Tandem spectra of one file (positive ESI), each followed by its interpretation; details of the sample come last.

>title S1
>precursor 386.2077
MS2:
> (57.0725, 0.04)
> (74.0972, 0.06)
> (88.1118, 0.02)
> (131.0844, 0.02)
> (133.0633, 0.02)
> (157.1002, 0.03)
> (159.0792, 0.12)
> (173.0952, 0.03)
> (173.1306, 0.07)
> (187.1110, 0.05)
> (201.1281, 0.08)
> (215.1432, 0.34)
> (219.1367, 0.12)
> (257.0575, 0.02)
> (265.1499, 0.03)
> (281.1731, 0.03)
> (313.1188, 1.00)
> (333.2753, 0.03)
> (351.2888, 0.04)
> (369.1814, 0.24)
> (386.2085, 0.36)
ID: Mass differences fit NH3 to 369.1814. Ranked ion formulas (unconfirmed): C21H28N3O4+, score 0.86. Assuming C21H28N3O4+: peaks explained: 369.1814 C21H25N2O4+, 313.1188 C17H17N2O4+, 215.1432 C15H19O+, 201.1281 C14H17O+, 187.1110 C13H15O+, 74.0972 C4H12N+. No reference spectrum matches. Eluted at 64 s.

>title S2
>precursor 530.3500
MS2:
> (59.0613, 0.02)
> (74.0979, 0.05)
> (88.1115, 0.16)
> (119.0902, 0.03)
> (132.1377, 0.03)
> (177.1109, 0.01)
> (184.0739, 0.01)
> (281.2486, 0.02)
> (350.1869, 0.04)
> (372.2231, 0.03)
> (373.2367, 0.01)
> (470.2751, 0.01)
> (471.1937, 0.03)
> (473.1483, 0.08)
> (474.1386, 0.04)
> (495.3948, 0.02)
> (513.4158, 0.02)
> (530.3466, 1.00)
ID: Fragments with one fitting formula: 132.1377 C7H18NO+, 88.1115 C5H14N+, 59.0613 C2H7N2+. Formula: undetermined. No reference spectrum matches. Eluted at 65 s.

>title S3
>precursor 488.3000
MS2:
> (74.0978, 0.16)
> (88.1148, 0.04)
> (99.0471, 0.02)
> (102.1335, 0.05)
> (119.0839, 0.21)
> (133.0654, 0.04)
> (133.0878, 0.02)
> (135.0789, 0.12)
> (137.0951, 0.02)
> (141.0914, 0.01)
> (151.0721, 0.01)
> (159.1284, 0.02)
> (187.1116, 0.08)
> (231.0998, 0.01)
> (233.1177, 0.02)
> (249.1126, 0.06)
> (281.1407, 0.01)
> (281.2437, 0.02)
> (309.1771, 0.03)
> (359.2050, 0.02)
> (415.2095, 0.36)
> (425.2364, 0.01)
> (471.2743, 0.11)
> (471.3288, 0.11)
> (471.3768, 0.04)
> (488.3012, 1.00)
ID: Ion formula probably C28H42NO6+. This scan alone may not settle the call. Eluted at 67 s.

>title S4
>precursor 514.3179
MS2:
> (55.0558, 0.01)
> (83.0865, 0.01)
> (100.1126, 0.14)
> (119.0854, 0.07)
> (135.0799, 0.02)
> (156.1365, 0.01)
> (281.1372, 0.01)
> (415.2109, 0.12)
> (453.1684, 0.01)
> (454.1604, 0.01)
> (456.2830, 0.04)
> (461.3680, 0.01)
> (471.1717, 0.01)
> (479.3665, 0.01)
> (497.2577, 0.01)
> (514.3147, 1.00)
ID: Fragments with one fitting formula: 119.0854 C9H11+, 100.1126 C6H14N+, 83.0865 C6H11+. Formula: undetermined. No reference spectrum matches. Eluted at 67 s.

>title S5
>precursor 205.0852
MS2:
> (65.0440, 0.08)
> (103.0081, 0.02)
> (121.0342, 0.11)
> (149.0228, 1.00) C8H5O3+
> (162.1271, 0.10)
ID: Ion formula probably C12H13O3+. This scan alone may not settle the call. Estimated probability 0.66. Eluted at 119 s.
Possible structures for C12H14O4 [M+H-H2O]+ (probability): Diethyl phthalate, CCOC(=O)c1ccccc1C(=O)OCC (17%); something else (83%)

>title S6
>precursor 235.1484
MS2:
> (57.0715, 0.16)
> (179.1062, 0.40)
> (189.0687, 0.02)
> (190.0768, 0.05)
> (191.0842, 0.05) C15H11+
> (203.0815, 0.05)
> (203.0986, 0.03)
> (204.0920, 0.09)
> (205.0997, 0.30) C16H13+
> (218.1075, 0.07)
> (219.1171, 0.14) C17H15+
> (220.1249, 1.00) C17H16+•
> (235.1454, 0.30) C18H19+ precursor
ID: Ion formula probably C18H19+. Estimated probability 0.70. Eluted at 129 s.

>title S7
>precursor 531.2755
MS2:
> (117.0700, 0.02)
> (119.0859, 1.00) C9H11+
> (133.0650, 0.25) C9H9O+
> (235.1480, 0.06) C18H19+
> (237.1642, 0.02)
> (243.1018, 0.05) C15H15O3+
> (261.1126, 0.02)
> (263.1285, 0.05) C15H19O4+
> (307.1183, 0.08) C16H19O6+
> (397.2019, 0.12) C24H29O5+
> (411.1815, 0.12) C24H27O6+
> (531.2758, 0.67) C33H39O6+ precursor
ID: Ion formula probably C33H39O6+. This ion alone may not settle the call. Estimated probability 0.88. Eluted at 131 s.

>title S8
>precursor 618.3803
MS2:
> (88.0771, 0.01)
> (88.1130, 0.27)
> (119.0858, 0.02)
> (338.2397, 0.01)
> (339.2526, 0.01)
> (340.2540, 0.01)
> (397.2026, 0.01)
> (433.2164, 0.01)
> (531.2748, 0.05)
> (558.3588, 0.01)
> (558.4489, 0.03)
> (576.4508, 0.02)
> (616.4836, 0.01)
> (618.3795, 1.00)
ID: Fragments with one fitting formula: 119.0858 C9H11+, 88.1130 C5H14N+. Formula: undetermined. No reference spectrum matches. Eluted at 134 s.

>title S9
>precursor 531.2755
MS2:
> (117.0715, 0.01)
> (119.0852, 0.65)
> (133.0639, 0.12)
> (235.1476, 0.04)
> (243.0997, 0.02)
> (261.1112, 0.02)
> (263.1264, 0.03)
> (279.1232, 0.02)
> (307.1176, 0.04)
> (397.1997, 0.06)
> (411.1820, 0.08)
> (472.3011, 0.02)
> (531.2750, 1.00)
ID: Fragments with one fitting formula: 119.0852 C9H11+. Ranked ion formulas (unconfirmed): C33H39O6+, score 0.41. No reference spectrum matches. Eluted at 140 s.

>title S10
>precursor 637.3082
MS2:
> (239.0465, 0.02)
> (337.0239, 0.13)
> (393.0866, 0.16) C15H23O8P2+
> (469.1181, 0.10) C21H27O8P2+
> (525.1804, 0.40) C25H35O8P2+
> (581.2422, 1.00) C29H43O8P2+
> (635.2538, 0.03)
> (637.3048, 0.89) C33H51O8P2+ precursor
ID: Ion formula probably C33H51O8P2+. This ion alone may not settle the call. Estimated probability 0.70. Eluted at 164 s.

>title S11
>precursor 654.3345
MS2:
> (337.0239, 0.04)
> (393.0867, 0.05) C15H23O8P2+
> (469.1179, 0.03)
> (525.1806, 0.15) C25H35O8P2+
> (581.2429, 0.41) C29H43O8P2+
> (637.3051, 1.00) C33H51O8P2+
> (654.3317, 0.14) C33H54NO8P2+ precursor
ID: Ion formula probably C33H54NO8P2+. Estimated probability 0.51. Eluted at 164 s.
Possible structures for C33H50O8P2 [M+NH4]+ (probability): CC(C)(C)c1ccc(OP2(=O)OCC3(CO2)COP(=O)(Oc2ccc(C(C)(C)C)cc2C(C)(C)C)OC3)c(C(C)(C)C)c1 (38%); something else (62%)

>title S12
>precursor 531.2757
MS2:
> (117.0697, 0.02)
> (119.0857, 0.82) C9H11+
> (133.0645, 0.16) C9H9O+
> (235.1474, 0.04) C18H19+
> (237.1631, 0.02)
> (243.1015, 0.03)
> (263.1280, 0.04) C15H19O4+
> (307.1180, 0.06) C16H19O6+
> (397.2016, 0.09) C24H29O5+
> (411.1807, 0.08) C24H27O6+
> (531.2753, 1.00) C33H39O6+ precursor
ID: Ion formula probably C33H39O6+. This ion alone may not settle the call. Estimated probability 0.65. Eluted at 171 s.

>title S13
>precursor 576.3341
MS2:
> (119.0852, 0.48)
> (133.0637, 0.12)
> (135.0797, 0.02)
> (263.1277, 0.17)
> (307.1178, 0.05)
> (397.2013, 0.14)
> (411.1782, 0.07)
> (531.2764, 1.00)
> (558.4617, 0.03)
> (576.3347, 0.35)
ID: Mass differences fit C2H7N to 531.2764. Fragments with one fitting formula: 119.0852 C9H11+. Ranked ion formulas (unconfirmed): C35H46NO6+, score 0.34. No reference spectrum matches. Eluted at 182 s.

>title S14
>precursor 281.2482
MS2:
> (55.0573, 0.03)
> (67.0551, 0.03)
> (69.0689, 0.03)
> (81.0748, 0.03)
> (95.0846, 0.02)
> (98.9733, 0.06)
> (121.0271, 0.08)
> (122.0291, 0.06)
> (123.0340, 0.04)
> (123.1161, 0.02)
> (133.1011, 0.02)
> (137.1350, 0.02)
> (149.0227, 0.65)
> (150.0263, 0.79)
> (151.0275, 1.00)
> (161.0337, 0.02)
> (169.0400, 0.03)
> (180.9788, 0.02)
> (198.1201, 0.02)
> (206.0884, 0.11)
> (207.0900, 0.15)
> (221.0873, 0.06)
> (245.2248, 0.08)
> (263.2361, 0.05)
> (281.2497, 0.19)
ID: Ion formula probably C18H33O2+. This scan alone may not settle the call. Much of the strong signal is not assigned to this ion. Eluted at 183 s.

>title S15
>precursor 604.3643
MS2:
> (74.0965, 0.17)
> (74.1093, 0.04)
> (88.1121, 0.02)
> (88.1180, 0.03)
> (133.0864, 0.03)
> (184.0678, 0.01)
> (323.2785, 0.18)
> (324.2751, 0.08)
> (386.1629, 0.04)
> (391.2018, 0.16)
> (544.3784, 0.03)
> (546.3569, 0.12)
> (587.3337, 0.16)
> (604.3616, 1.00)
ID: Mass differences fit NH3 to 587.3337. Fragments with one fitting formula: 88.1121 C5H14N+, 74.0965 C4H12N+. Formula: undetermined. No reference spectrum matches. Eluted at 185 s.

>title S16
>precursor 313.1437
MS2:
> (65.0400, 0.03)
> (91.0544, 0.74) C7H7+
> (121.0276, 0.03)
> (149.0228, 1.00) C8H5O3+
> (205.0849, 0.22) C12H13O3+
> (239.0716, 0.04) C15H11O3+
> (253.2485, 0.04)
> (281.2468, 0.05)
> (313.1431, 0.18) C19H21O4+ precursor
ID: Tentatively Benzyl butyl phthalate, CCCCOC(=O)c1ccccc1C(=O)OCc1ccccc1 or a related isomer (C19H20O4, [M+H]+). Class: Benzene and substituted derivatives. Estimated probability 0.58. Eluted at 186 s.
Possible structures for C19H20O4 [M+H]+ (probability): Benzyl butyl phthalate, CCCCOC(=O)c1ccccc1C(=O)OCc1ccccc1 (58%); something else (42%)

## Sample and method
Organism: Homo sapiens
Preparation in this study: Serum lipid extraction.
Method: LC-QTOF positive mode
Clinical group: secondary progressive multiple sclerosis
Material: serum
Project: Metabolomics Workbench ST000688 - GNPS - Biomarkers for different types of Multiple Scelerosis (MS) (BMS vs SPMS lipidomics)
